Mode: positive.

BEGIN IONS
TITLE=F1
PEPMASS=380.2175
187.1430 100 C9H19N2O2+ (loss of C10H11NO3)
215.1374 79 C10H19N2O3+ (loss of C9H11NO2)
380.2154 23 C19H30N3O5+ (precursor)
166.0865 11 C9H12NO2+
378.2091 8
378.2364 8
86.0976 5
216.1398 5
236.1261 5 C13H18NO3+ (loss of C6H12N2O2)
101.0693 5
END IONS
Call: Ion C19H30N3O5+, likely [M+H]+ of C19H29N3O5; structure open. Estimated probability 0.76. tR 2.3 min.
Ranked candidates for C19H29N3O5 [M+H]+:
- Thr-Ile-Phe, CCC(C)C(NC(=O)C(N)C(C)O)C(=O)NC(Cc1ccccc1)C(=O)O (19%)
- Thr-Leu-Phe, CC(C)CC(NC(=O)C(N)C(C)O)C(=O)NC(Cc1ccccc1)C(=O)O (10%)
- something else (71%)

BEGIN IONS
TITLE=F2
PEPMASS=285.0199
285.0198 100 C10H10ClN4O2S+ (precursor)
156.0106 100 C6H6NO2S+ (loss of C4H4ClN3)
108.0439 16 C6H6NO+ (loss of C4H4ClN3OS)
92.0487 11 C6H6N+ (loss of C4H4ClN3O2S)
157.0145 6
130.0164 3
END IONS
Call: [M+H]+ of C10H9ClN4O2S; best candidate, uncertain: Sulfachloropyridazine, Nc1ccc(S(=O)(=O)Nc2ccc(Cl)nn2)cc1. Estimated probability 0.65. tR 2.3 min.
Ranked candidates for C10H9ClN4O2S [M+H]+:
- Sulfachloropyridazine, Nc1ccc(S(=O)(=O)Nc2ccc(Cl)nn2)cc1 (65%)
- Sulfaclozine, Nc1ccc(S(=O)(=O)Nc2cncc(Cl)n2)cc1 (4%)
- something else (31%)

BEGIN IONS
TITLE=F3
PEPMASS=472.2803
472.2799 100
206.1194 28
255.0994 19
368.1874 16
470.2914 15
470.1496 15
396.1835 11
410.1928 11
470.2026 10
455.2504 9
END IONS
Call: Unassigned. tR 2.3 min.

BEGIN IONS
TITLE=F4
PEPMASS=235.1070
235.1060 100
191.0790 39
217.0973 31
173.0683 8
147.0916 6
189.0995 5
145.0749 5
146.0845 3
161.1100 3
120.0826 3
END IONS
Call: Ion formula C12H15N2O3+; adduct and structure open. A better scan would help confirm this. tR 2.3 min.

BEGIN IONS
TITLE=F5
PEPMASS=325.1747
126.0905 100 C7H12NO+ (loss of C9H13NO4)
325.1727 39 C16H25N2O5+ (precursor)
182.0807 16 C9H12NO3+ (loss of C7H13NO2)
136.0737 15
200.0895 8
308.1456 8
323.2003 7
164.0708 6 C9H10NO2+ (loss of C7H15NO3)
114.0651 5
165.0562 4
END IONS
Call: Best ion formula, uncertain: C16H25N2O5+. The call may need more than this one scan. Estimated probability 0.67. tR 2.4 min.

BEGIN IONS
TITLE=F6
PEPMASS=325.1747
126.0908 100 C7H12NO+ (loss of C9H13NO4)
325.1766 36 C16H25N2O5+ (precursor)
182.0803 17 C9H12NO3+ (loss of C7H13NO2)
200.0900 15 C9H14NO4+ (loss of C7H11NO)
83.0859 9 C6H11+
308.1472 8 C16H22NO5+ (loss of NH3)
183.0634 8
136.0756 7 C8H10NO+ (loss of C8H15NO4)
323.1949 7
165.0540 6 C9H9O3+ (loss of C7H16N2O2)
END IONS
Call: Best ion formula, uncertain: C16H25N2O5+. Estimated probability 0.58. tR 2.4 min.

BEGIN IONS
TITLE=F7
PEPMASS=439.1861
439.1843 100 C24H27N2O6+ (precursor)
201.0538 34 C12H9O3+
256.0584 25 C14H10NO4+ (loss of C10H17NO2)
323.0895 17 C19H15O5+ (loss of C5H12N2O)
422.1621 15
147.0455 11
297.1092 10
204.0983 9
206.1177 7 C12H16NO2+
324.0944 6
END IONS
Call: Ion C24H27N2O6+, likely [M+H]+ of C24H26N2O6; structure open. Estimated probability 0.72. tR 2.4 min.

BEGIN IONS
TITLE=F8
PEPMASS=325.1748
126.0906 100 C7H12NO+ (loss of C9H13NO4)
325.1748 32 C16H25N2O5+ (precursor)
136.0736 25
182.0800 22 C9H12NO3+ (loss of C7H13NO2)
83.0845 21 C6H11+
308.1486 14 C16H22NO5+ (loss of NH3)
200.0908 11 C9H14NO4+ (loss of C7H11NO)
114.0633 9
127.0935 9
323.1986 7
END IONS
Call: Best ion formula, uncertain: C16H25N2O5+. Estimated probability 0.58. tR 2.4 min.

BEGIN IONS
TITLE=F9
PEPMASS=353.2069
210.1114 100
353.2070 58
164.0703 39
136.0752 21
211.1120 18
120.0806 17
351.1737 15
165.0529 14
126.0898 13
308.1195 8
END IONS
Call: By mass alone: 136.0752 C8H10NO+, 120.0806 C8H10N+. Commonly read as 136.0752 (tyrosine immonium), 120.0806 (phenylalanine immonium), though other structures fit. Ranked ion formulas (unconfirmed): C18H29N2O5+ (55% of fragment height). tR 2.4 min.

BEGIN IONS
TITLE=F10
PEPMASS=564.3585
564.3583 100 C24H54NO13+ (precursor)
547.3323 44 C24H51O13+ (loss of NH3)
89.0586 38 C4H9O2+
133.0852 22 C6H13O3+
177.1120 15 C8H17O4+
548.3296 11
87.0443 6 C4H7O2+
131.0686 5
561.2518 4
116.0692 4
END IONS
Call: Likely dodecaethylene glycol, OCCOCCOCCOCCOCCOCCOCCOCCOCCOCCOCCOCCO (C24H50O13, [M+NH4]+). Estimated probability 0.83. tR 2.4 min.
Ranked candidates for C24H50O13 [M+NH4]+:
- dodecaethylene glycol, OCCOCCOCCOCCOCCOCCOCCOCCOCCOCCOCCOCCO (83%)
- something else (17%)

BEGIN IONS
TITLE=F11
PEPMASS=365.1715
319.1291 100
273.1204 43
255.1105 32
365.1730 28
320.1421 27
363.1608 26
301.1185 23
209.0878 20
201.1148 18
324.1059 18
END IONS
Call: Neutral losses: C2H6O to 319.1291. tR 2.5 min.

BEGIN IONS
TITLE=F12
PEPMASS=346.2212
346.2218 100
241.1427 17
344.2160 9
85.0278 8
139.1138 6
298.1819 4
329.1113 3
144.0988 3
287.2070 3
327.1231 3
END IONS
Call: By mass alone: 85.0278 C4H5O2+. tR 2.5 min.

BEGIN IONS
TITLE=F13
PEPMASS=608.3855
608.3856 100 C26H58NO14+ (precursor)
133.0851 40 C6H13O3+
591.3539 29 C26H55O14+ (loss of NH3)
89.0587 25 C4H9O2+
87.0444 13 C4H7O2+
592.3615 12
177.1105 9 C8H17O4+
570.2270 9
185.1651 8
263.1065 7 C18H15O2+
END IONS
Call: Likely HO-PEG13-OH, OCCOCCOCCOCCOCCOCCOCCOCCOCCOCCOCCOCCOCCO (C26H54O14, [M+NH4]+). Estimated probability 0.83. tR 2.6 min.
Ranked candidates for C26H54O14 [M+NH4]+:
- HO-PEG13-OH, OCCOCCOCCOCCOCCOCCOCCOCCOCCOCCOCCOCCOCCO (83%)
- something else (17%)

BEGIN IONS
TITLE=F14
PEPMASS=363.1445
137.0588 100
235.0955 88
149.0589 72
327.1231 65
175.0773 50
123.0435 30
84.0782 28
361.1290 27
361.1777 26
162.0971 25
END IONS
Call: Neutral losses: 2 H2O to 327.1231. tR 2.6 min.

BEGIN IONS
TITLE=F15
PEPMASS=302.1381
137.0587 100 C8H9O2+ (loss of C9H11NO2)
302.1364 80 C17H20NO4+ (precursor)
154.0853 42 C8H12NO2+ (loss of C9H8O2)
121.0641 24 C8H9O+ (loss of C9H11NO3)
149.0575 15
138.0618 12
283.1063 9
113.0601 7 C6H9O2+ (loss of C11H11NO2)
107.0497 7 C7H7O+ (loss of C10H13NO3)
258.1147 6
END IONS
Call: Ion C17H20NO4+, likely [M+H]+ of C17H19NO4; structure open. Estimated probability 0.85. tR 2.6 min.
Ranked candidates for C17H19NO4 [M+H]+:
- COc1ccc(CC(=O)NCCc2ccc(O)c(O)c2)cc1 (11%)
- O=C(CCc1ccc(O)cc1)NCCc1ccc(O)c(O)c1 (in silico) (5%)
- something else (84%)

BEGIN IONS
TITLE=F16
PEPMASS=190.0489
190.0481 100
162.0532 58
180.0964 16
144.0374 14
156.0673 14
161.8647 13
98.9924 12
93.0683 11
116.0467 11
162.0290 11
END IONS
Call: Ion formula C10H8NO3+; adduct and structure open. A better scan would help confirm this. tR 2.6 min.

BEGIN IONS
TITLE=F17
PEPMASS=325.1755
182.0806 100 C9H12NO3+ (loss of C7H13NO2)
164.0706 74 C9H10NO2+ (loss of C7H15NO3)
136.0741 23
183.0848 7
165.0750 6
126.0899 5 C7H12NO+ (loss of C9H13NO4)
323.1528 3
302.1291 3
323.1140 3
287.1882 3
END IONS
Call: Best ion formula, uncertain: C16H25N2O5+. The call may need more than this one scan. Estimated probability 0.67. tR 2.6 min.

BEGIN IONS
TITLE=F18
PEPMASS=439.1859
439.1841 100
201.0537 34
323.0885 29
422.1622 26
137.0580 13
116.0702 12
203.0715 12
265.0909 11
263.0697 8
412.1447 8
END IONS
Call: Best ion formula, uncertain: C24H27N2O6+. tR 2.7 min.

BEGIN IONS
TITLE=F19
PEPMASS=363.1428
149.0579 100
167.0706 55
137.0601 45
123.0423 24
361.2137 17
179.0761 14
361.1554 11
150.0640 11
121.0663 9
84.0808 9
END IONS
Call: Ion formula C19H23O7+; adduct and structure open. A better scan would help confirm this. Much of the strong signal is not assigned to this ion. tR 2.7 min.

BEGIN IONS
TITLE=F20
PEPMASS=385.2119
385.2095 100 C22H29N2O4+ (precursor)
220.1325 64 C13H18NO2+ (loss of C9H11NO2)
237.1598 61 C13H21N2O2+ (loss of C9H8O2)
383.2006 20
238.1627 9
371.1183 8
283.0958 7 C17H15O4+ (loss of C5H14N2)
107.0468 7
221.1322 7 C17H17+ (loss of C5H12N2O4)
383.1385 6
END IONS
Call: Best ion formula, uncertain: C22H29N2O4+. Estimated probability 0.84. tR 2.8 min.

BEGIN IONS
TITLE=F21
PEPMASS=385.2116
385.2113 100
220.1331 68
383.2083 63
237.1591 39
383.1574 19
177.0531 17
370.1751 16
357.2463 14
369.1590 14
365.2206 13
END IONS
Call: Best ion formula, uncertain: C22H29N2O4+. tR 2.8 min.

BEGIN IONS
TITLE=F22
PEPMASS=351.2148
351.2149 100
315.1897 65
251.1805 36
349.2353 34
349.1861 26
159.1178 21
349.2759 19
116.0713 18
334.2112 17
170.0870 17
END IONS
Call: Ion formula C20H31O5+; adduct and structure open. A better scan would help confirm this. tR 2.8 min.

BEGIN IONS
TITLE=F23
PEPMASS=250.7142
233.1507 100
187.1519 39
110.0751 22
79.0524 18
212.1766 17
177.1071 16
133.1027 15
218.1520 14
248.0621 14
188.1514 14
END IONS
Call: Unassigned. tR 2.8 min.

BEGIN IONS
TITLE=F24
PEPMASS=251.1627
233.1521 100 C15H21O2+ (loss of H2O)
187.1448 32
234.1529 19
133.0994 14
115.0552 13
235.1320 10 C14H19O3+ (loss of CH4)
244.7612 10
131.0842 10 C10H11+ (loss of C5H12O3)
145.0958 10
198.1165 9
END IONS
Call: Best ion formula, uncertain: C15H23O3+. Estimated probability 0.84. tR 2.8 min.

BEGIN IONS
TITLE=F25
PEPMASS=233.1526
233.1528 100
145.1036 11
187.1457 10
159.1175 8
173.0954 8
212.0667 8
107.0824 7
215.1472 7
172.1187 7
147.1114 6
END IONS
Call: Best ion formula, uncertain: C15H21O2+. tR 2.8 min.

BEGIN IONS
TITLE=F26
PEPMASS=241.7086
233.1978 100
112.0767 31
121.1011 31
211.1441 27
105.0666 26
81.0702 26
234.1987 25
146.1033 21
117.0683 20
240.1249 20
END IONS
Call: Unassigned. tR 2.9 min.

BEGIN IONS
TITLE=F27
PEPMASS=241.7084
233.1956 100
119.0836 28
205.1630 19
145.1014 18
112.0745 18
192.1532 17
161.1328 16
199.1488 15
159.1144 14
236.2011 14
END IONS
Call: No annotation. tR 2.9 min.

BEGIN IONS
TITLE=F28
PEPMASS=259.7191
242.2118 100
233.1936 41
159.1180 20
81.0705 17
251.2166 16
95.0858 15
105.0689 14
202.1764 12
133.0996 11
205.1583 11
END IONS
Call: No confident match or formula. tR 2.9 min.

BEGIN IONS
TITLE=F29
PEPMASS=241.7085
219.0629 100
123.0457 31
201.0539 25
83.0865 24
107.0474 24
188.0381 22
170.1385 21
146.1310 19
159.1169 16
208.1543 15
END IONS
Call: Not annotated. tR 2.9 min.

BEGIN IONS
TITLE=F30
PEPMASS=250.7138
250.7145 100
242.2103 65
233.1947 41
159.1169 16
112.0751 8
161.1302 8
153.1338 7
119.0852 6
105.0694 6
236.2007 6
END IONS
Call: Unassigned. tR 3.0 min.

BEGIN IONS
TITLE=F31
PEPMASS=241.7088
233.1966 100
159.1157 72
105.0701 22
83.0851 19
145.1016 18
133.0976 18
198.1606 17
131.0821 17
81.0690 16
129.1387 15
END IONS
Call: Unknown. tR 3.0 min.

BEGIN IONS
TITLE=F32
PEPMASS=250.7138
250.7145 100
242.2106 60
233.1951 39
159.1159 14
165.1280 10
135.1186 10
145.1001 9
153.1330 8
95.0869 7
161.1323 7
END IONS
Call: Unknown. tR 3.0 min.

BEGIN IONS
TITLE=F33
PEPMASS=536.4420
536.4418 100 C31H58N3O4+ (precursor)
448.3422 29 C27H46NO4+ (loss of C4H12N2)
519.4155 13 C31H55N2O4+ (loss of NH3)
449.3456 9
520.4189 4
465.3678 3 C27H49N2O4+ (loss of C4H9N)
466.3757 1 C30H48N3O+ (loss of CH10O3)
534.2737 1
430.3341 1
447.3506 1
END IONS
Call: Ion C31H58N3O4+, likely [M+H]+ of C31H57N3O4; structure open. Class: Steroids and steroid derivatives. Estimated probability 0.88. tR 3.0 min.
Ranked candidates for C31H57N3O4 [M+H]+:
- CC(CCC(=O)NCCCNCCCCN)C1CCC2C3C(O)C(O)C4CC(O)CCC4(C)C3CCC12C (in silico) (13%)
- Spermidine-CA, CC(CCC(=O)NCCCNCCCCN)C1CCC2C3C(O)CC4CC(O)CCC4(C)C3CC(O)C12C (in silico) (3%)
- something else (84%)

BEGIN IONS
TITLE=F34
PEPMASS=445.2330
445.2328 100 C24H33N2O6+ (precursor)
250.1441 61 C14H20NO3+ (loss of C10H13NO3)
267.1698 54 C14H23N2O3+ (loss of C10H10O3)
137.0587 49 C8H9O2+
251.1485 7
443.1613 6
179.0675 5
443.2440 5
138.0622 3
268.1725 3
END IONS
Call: [M+H]+ of C24H32N2O6; best candidate, uncertain: JBIR-94, COc1cc(CCC(=O)NCCCCNC(=O)CCc2ccc(O)c(OC)c2)ccc1O. Estimated probability 0.52. tR 3.0 min.
Ranked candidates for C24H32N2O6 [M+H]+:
- JBIR-94, COc1cc(CCC(=O)NCCCCNC(=O)CCc2ccc(O)c(OC)c2)ccc1O (52%)
- something else (48%)

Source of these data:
Species: Mus musculus
Acquired on: maXis
Material: feces
Treatment: saline, Streptococcus
Study: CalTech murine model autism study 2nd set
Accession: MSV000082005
